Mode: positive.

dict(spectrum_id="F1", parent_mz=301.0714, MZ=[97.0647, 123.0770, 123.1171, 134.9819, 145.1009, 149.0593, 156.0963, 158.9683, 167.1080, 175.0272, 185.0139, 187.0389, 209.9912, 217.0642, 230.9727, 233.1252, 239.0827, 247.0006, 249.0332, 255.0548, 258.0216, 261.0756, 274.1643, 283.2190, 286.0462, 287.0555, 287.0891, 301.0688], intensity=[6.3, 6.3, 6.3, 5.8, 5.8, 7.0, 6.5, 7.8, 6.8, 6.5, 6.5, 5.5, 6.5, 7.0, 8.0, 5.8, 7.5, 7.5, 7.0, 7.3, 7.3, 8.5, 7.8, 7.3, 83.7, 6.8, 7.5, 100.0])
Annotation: Tentative composition C16H13O6+. Class: Flavonoids. tR 244 s.
Assigned peaks: 149.0593 C9H9O2+; 187.0389 C11H7O3+; 287.0555 C15H11O6+ loss of CH2; 301.0688 C16H13O6+ (precursor)

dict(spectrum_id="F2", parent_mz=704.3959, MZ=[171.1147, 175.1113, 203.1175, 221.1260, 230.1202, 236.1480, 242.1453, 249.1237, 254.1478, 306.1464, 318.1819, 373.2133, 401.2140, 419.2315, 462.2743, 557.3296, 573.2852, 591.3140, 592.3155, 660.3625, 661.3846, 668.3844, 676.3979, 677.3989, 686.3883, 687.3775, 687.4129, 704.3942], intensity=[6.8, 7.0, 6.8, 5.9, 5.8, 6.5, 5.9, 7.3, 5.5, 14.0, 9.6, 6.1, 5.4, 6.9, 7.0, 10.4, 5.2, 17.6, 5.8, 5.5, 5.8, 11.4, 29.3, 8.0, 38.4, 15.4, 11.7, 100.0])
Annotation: Ion C34H54N7O9+, likely [M+H]+ of C34H53N7O9; structure open. Class: Carboxylic acids and derivatives. This scan alone may not settle the call. tR 268 s.
Assigned peaks: 175.1113 C12H15O+; 203.1175 C12H15N2O+; 242.1453 C6H20N5O5+; 249.1237 C13H17N2O3+; 419.2315 C26H31N2O3+; 573.2852 C31H37N6O5+; 660.3625 C33H50N5O9+ loss of CH4N2; 661.3846 C33H53N6O8+ loss of HNCO; 676.3979 C33H54N7O8+ loss of CO; 686.3883 C34H52N7O8+ loss of H2O; 704.3942 C34H54N7O9+ (precursor)

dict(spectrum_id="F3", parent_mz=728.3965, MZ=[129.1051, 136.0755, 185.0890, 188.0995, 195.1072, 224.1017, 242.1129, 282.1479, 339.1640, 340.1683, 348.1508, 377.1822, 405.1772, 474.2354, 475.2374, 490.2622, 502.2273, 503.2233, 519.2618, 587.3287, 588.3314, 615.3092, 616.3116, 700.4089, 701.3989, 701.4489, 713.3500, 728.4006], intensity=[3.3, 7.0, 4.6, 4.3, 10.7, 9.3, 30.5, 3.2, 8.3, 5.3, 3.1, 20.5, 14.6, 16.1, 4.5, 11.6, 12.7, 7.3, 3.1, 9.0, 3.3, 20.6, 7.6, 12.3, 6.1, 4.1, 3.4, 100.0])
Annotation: Tentative composition C36H54N7O9+. tR 234 s.
Assigned peaks: 136.0755 C8H10NO+; 195.1072 C5H15N4O4+; 224.1017 C10H14N3O3+; 282.1479 C18H20NO2+; 615.3092 C30H43N6O8+; 728.4006 C36H54N7O9+ (precursor)
Chance of each structure for C36H53N7O9 [M+H]+: CC(C)CC1NC(=O)C(Cc2ccc(O)cc2)NC(=O)CNC(=O)C(CO)NC(=O)C2CCCN2C(=O)C2CCCN2C(=O)C(CC(C)C)NC1=O: 22%; Citrusin III, CC(C)CC1NC(=O)C2CCCN2C(=O)C(CO)NC(=O)CNC(=O)C(Cc2ccc(O)cc2)NC(=O)C2CCCN2C(=O)C(CC(C)C)NC1=O: 7%; something else: 71%

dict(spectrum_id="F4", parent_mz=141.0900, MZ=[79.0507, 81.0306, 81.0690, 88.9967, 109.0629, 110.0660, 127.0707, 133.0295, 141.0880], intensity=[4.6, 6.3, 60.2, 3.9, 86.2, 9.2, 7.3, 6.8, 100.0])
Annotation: Precursor loses CH4O to 109.0629, C2H4O2 to 81.0690. tR 273 s.

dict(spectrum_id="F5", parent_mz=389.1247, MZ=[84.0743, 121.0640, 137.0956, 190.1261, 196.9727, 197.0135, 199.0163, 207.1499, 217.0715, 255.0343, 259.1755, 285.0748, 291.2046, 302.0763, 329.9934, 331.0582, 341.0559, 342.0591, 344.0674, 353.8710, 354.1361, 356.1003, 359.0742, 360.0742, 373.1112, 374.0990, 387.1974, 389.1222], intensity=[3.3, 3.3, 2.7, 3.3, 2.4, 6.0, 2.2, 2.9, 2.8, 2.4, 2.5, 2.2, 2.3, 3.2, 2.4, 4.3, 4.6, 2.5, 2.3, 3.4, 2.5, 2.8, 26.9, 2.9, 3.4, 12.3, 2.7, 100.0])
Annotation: Ion C20H21O8+, likely [M+H]+ of C20H20O8; structure open. Class: Flavonoids. This scan alone may not settle the call. tR 264 s.
Assigned peaks: 121.0640 C8H9O+; 137.0956 C9H13O+; 217.0715 C9H13O6+; 285.0748 C16H13O5+; 359.0742 C18H15O8+ loss of C2H6; 389.1222 C20H21O8+ (precursor)
Chance of each structure for C20H20O8 [M+H]+: UNII-8YB4C23QVN, COc1ccc(-c2cc(=O)c3c(OC)c(OC)c(O)c(OC)c3o2)cc1OC: 13%; 5-Demethylnobiletin, COc1ccc(-c2cc(=O)c3c(O)c(OC)c(OC)c(OC)c3o2)cc1OC: 5%; something else: 82%

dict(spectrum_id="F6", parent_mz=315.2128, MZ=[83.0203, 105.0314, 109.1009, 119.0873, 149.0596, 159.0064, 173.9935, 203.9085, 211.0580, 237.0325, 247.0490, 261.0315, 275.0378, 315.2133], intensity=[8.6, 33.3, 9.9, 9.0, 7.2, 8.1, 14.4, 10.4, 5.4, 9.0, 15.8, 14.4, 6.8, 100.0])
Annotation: Tentative composition C15H32NaO5+. Another ion of the same compound would help confirm this. tR 270 s.

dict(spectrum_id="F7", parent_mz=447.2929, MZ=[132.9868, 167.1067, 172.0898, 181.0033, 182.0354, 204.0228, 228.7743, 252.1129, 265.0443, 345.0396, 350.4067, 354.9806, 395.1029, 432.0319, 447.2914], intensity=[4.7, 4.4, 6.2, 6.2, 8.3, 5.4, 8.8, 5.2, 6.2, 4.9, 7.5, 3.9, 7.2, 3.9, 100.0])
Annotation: Tentative composition C21H44NaO8+. Another ion of the same compound would help confirm this. tR 253 s.

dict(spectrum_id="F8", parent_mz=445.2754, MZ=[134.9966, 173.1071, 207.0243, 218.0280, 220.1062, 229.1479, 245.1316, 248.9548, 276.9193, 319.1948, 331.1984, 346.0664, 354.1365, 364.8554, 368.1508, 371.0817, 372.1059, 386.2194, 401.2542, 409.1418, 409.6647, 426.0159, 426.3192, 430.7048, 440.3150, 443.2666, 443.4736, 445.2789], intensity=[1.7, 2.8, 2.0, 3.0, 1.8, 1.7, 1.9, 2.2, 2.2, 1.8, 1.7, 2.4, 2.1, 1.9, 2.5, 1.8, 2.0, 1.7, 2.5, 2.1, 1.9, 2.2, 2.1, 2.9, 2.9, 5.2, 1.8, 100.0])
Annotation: Tentative composition C21H42NaO8+. Another ion of the same compound would help confirm this. tR 263 s.

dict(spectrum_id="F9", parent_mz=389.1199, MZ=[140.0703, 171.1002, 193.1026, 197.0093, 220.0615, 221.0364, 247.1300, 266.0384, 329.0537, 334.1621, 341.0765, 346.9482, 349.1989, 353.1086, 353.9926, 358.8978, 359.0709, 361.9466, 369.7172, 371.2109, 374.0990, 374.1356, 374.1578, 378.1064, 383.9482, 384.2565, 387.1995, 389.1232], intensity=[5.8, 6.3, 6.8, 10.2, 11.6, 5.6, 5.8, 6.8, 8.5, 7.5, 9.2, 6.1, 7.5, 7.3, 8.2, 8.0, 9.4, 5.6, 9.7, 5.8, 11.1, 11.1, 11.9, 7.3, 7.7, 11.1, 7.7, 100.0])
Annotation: The ion is C20H21O8+. This scan alone may not settle the call. tR 265 s.

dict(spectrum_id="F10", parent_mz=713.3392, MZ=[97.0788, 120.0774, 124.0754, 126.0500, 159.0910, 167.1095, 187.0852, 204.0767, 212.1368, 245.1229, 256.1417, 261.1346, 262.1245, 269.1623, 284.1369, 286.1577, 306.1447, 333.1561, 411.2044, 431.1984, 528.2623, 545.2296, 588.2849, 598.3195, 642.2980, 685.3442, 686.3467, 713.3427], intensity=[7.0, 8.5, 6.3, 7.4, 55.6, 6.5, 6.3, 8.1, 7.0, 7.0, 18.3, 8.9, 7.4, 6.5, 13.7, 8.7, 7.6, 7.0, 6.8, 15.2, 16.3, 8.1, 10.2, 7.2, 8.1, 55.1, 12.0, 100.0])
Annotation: Ion C37H45N8O7+, likely [M+H]+ of C37H44N8O7; structure open. Class: Carboxylic acids and derivatives. This scan alone may not settle the call. tR 234 s.
Assigned peaks: 120.0774 C3H10N3O2+; 124.0754 C7H10NO+; 159.0910 C10H11N2+; 187.0852 C11H11N2O+; 204.0767 C10H10N3O2+; 245.1229 C9H17N4O4+; 262.1245 C7H16N7O4+; 642.2980 C34H40N7O6+ loss of C3H5NO; 685.3442 C36H45N8O6+ loss of CO; 713.3427 C37H45N8O7+ (precursor)
Chance of each structure for C37H44N8O7 [M+H]+: CC1NC(=O)CNC(=O)CNC(=O)C(Cc2ccccc2)NC(=O)C(Cc2c[nH]c3ccccc23)NC(=O)C2CCCN2C(=O)C2CCCN2C1=O (in silico): 17%; something else: 83%

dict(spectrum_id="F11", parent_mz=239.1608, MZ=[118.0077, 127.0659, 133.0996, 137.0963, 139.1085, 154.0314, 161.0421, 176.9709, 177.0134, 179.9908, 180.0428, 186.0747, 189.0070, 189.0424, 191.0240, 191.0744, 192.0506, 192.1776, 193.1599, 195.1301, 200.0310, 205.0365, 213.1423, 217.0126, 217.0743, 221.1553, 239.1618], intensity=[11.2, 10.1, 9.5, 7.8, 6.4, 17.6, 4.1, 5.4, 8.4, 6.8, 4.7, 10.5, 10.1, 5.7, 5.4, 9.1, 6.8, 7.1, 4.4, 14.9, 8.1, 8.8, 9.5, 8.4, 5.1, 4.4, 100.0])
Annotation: The ion is C12H24NaO3+. Another ion of the same compound would help confirm this. tR 260 s.

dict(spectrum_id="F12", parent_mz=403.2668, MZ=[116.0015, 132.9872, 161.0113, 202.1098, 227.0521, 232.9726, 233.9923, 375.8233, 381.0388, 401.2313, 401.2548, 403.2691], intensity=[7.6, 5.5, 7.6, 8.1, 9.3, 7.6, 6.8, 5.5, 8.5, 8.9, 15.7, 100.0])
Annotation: Tentative composition C19H40NaO7+. Another ion of the same compound would help confirm this. tR 270 s.

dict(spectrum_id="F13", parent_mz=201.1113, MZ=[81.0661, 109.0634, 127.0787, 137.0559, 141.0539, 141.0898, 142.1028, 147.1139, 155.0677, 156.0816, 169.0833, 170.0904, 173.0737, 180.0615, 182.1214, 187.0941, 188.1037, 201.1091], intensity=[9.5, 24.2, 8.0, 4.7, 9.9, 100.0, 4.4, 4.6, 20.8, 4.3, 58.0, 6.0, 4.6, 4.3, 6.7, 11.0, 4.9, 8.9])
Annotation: Ion C10H17O4+, likely [M+H]+ of C10H16O4; structure open. This scan alone may not settle the call. tR 275 s.
Assigned peaks: 109.0634 C7H9O+ loss of C3H8O3; 141.0539 C7H9O3+ loss of C3H8O; 141.0898 C8H13O2+ loss of C2H4O2
Chance of each structure for C10H16O4 [M+H]+: dimethyl cyclohexanedicarboxylate, COC(=O)C1CCC(C(=O)OC)CC1: 19%; dimethyl cyclohexane-1,1-dicarboxylate, COC(=O)C1(C(=O)OC)CCCCC1: 7%; dimethyl (1R,2R)-cyclohexane-1,2-dicarboxylate, COC(=O)C1CCCCC1C(=O)OC: 3%; dimethyl 3-methylcyclopentane-1,1-dicarboxylate, COC(=O)C1(C(=O)OC)CCC(C)C1: 3%; something else: 68%

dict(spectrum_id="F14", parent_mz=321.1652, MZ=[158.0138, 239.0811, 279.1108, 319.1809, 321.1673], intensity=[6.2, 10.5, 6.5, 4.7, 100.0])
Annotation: Tentative composition C16H26NaO5+. Another ion of the same compound would help confirm this. tR 268 s.

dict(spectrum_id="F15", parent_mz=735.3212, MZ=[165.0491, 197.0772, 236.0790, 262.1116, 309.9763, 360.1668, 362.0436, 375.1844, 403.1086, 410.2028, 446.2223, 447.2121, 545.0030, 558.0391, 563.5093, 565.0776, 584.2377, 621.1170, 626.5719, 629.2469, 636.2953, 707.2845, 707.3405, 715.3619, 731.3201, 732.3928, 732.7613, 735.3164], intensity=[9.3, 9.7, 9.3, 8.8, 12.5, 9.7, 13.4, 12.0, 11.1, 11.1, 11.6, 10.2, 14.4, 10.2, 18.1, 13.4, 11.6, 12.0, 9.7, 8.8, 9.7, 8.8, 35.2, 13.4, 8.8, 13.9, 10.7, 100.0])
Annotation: Tentative composition C37H44N8NaO7+. Another ion of the same compound would help confirm this. tR 236 s.
Assigned peaks: 636.2953 C35H38N7O5+ loss of C2H6NNaO2; 707.2845 C35H40N8NaO7+ loss of C2H4; 735.3164 C37H44N8NaO7+ (precursor)

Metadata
Organism or sample type: Citrus sinensis
Instrument: maXis 4G
Material: leaf
Strain: Valencia orange
Extract: ethanol
Study: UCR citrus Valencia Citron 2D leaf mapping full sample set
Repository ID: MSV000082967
